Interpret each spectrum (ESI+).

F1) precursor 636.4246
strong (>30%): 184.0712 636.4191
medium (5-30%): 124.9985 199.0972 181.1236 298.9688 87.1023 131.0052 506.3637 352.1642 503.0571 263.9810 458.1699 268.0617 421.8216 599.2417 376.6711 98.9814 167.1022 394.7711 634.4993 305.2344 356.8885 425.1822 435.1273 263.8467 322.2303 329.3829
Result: Tentative composition C32H63NO9P+. Elutes at 9.0 min.

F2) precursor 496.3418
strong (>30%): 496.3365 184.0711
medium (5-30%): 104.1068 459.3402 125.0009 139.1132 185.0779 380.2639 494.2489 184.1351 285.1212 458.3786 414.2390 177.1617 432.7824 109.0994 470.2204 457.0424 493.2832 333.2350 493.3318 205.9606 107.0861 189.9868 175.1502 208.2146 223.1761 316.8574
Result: Fragments with one fitting formula: 107.0861 C8H11+, 104.1068 C5H14NO+. No confident formula. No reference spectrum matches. Elutes at 9.1 min.

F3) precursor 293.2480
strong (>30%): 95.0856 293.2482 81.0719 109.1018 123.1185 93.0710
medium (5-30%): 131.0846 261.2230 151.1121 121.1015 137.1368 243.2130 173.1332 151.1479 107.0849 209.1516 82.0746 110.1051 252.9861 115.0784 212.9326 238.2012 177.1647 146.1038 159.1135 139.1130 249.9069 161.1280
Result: Ion formula C19H33O2+; adduct and structure open. Elutes at 9.1 min.

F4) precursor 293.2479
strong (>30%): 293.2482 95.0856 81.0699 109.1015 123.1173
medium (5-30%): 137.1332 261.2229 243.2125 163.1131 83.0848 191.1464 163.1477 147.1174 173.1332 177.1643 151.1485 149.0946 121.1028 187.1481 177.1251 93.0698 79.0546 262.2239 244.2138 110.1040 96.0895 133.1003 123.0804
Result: A weak lead: FA 18:3 methyl ester, C19H32O2, [M+H]+. Confidence 0.53. Elutes at 9.2 min.
Peaks:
- 293.2482 = precursor
- 177.1643 = C13H21+
- 163.1477 = C12H19+
- 151.1485 = C11H19+
- 147.1174 = C11H15+
- 137.1332 = C10H17+
- 123.1173 = C9H15+
- 123.0804 = C8H11O+
- 109.1015 = C8H13+
- 95.0856 = C7H11+
- 93.0698 = C7H9+
- 83.0848 = C6H11+
- 81.0699 = C6H9+
- 79.0546 = C6H7+

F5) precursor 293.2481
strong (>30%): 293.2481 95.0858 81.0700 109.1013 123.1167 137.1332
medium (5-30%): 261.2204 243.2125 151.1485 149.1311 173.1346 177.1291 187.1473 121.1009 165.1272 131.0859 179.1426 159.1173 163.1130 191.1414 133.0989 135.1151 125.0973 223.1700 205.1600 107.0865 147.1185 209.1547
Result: A weak lead: FA 18:3 methyl ester, C19H32O2, [M+H]+. Confidence 0.52. Elutes at 9.2 min.
Peaks:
- 293.2481 = precursor
- 223.1700 = C14H23O2+ loss of C5H10
- 209.1547 = C13H21O2+ loss of C6H12
- 179.1426 = C12H19O+
- 165.1272 = C11H17O+
- 159.1173 = C12H15+
- 151.1485 = C11H19+
- 137.1332 = C10H17+
- 131.0859 = C10H11+
- 123.1167 = C9H15+
- 121.1009 = C9H13+
- 109.1013 = C8H13+
- 107.0865 = C8H11+
- 95.0858 = C7H11+
- 81.0700 = C6H9+

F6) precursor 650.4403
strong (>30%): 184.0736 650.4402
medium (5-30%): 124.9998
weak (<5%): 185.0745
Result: A weak lead: PC 25:1;O, C33H64NO9P, [M+H]+. Confidence 0.53. Elutes at 9.2 min.
Peaks:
- 650.4402 = precursor
- 184.0736 = C5H15NO4P+
- 124.9998 = C2H6O4P+

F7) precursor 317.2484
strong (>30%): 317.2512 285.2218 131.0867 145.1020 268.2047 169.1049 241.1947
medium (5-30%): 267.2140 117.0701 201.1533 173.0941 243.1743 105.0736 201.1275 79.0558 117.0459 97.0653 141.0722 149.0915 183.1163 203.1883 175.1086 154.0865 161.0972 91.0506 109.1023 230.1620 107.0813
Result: Precursor loses CH4O to 285.2218. Fragments with one fitting formula: 145.1020 C11H13+, 117.0701 C9H9+, 107.0813 C3H11N2O2+, 97.0653 C6H9O+. No confident formula. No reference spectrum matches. Elutes at 9.2 min.

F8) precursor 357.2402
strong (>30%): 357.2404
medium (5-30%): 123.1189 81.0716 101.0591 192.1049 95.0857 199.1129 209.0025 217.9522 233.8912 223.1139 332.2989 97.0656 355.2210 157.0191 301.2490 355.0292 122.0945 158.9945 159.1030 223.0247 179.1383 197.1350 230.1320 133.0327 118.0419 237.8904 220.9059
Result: Tentative composition C21H34NaO3+. A better scan would help confirm this. Elutes at 9.2 min.

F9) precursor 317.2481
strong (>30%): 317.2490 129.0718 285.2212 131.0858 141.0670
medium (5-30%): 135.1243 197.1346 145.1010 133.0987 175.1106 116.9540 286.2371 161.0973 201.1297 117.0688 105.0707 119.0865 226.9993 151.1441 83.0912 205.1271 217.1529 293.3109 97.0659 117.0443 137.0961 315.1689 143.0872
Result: Ion formula C21H33O2+; adduct and structure open. Elutes at 9.3 min.

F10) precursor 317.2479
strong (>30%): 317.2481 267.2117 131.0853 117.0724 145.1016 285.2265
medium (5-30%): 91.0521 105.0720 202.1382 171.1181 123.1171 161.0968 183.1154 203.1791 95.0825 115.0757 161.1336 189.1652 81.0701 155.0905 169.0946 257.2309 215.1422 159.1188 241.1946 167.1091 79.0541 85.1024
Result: Ion formula C21H33O2+; adduct and structure open. Elutes at 9.3 min.

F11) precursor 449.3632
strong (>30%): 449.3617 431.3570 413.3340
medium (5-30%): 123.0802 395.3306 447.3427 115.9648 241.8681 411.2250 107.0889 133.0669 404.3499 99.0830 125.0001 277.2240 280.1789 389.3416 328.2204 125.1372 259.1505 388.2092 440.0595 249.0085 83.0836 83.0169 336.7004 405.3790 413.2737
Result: Tentative composition C28H49O4+. Some main peaks are unassigned, so the spectrum may be mixed. Elutes at 9.3 min.

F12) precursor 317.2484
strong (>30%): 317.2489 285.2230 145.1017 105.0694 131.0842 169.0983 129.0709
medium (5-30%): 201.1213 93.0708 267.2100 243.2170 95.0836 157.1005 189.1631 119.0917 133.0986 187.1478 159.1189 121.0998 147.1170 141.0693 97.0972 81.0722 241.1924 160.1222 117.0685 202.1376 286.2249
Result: Ion formula C21H33O2+; adduct and structure open. Elutes at 9.3 min.

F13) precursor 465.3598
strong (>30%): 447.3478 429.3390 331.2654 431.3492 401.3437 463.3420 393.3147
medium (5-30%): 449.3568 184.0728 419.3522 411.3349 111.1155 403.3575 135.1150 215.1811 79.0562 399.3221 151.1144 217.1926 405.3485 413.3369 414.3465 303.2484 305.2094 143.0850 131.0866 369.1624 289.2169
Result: Ion formula C28H49O5+; adduct and structure open. A better scan would help confirm this. Elutes at 9.4 min.

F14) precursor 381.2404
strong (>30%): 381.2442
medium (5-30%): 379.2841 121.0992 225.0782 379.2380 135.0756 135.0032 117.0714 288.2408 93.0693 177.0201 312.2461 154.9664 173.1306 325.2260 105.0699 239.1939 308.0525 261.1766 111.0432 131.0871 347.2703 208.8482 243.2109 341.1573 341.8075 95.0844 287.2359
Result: Fragments with one fitting formula: 105.0699 C8H9+, 93.0693 C7H9+. No confident formula. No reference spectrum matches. Elutes at 9.4 min.

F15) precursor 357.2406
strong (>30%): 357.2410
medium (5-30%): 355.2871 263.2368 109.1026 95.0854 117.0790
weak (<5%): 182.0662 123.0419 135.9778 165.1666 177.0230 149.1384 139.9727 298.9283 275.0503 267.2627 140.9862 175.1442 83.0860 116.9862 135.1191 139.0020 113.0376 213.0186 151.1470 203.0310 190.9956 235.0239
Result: Tentative composition C21H34NaO3+. A better scan would help confirm this. Elutes at 9.4 min.

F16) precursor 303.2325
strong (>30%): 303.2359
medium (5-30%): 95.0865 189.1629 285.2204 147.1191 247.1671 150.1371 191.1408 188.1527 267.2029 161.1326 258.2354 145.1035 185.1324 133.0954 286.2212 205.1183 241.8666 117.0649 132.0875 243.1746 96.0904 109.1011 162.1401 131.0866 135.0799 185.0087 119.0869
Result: Fragments with one fitting formula: 161.1326 C12H17+, 109.1011 C8H13+. No confident formula. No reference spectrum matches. Elutes at 9.4 min.

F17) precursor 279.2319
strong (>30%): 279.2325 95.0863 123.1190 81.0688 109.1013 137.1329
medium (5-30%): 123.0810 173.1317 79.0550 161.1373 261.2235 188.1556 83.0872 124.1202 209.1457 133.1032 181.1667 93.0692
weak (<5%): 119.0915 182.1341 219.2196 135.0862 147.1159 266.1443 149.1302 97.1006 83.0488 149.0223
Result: Ion formula C18H31O2+; adduct and structure open. A better scan would help confirm this. Elutes at 9.4 min.

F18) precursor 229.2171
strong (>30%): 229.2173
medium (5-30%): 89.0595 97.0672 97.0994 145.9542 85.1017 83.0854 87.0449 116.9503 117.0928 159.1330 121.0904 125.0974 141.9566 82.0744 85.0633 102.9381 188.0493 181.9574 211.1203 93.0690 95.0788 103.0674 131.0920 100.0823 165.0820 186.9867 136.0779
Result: Ion formula C14H29O2+; adduct and structure open. A better scan would help confirm this. Some main peaks are unassigned, so the spectrum may be mixed. Elutes at 9.4 min.

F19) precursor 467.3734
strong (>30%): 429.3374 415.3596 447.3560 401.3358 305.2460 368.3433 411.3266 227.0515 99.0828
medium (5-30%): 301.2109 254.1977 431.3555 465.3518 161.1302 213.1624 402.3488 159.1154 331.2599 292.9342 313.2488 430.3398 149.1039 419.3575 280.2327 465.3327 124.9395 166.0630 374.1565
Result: Tentative composition C28H51O5+. Some main peaks are unassigned, so the spectrum may be mixed. Elutes at 9.4 min.

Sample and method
Organism: Homo sapiens
Instrument: maXis 4G
Preparation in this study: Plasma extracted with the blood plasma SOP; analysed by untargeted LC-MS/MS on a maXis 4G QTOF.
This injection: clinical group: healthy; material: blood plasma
Dataset: Nobel twin study blood plasma
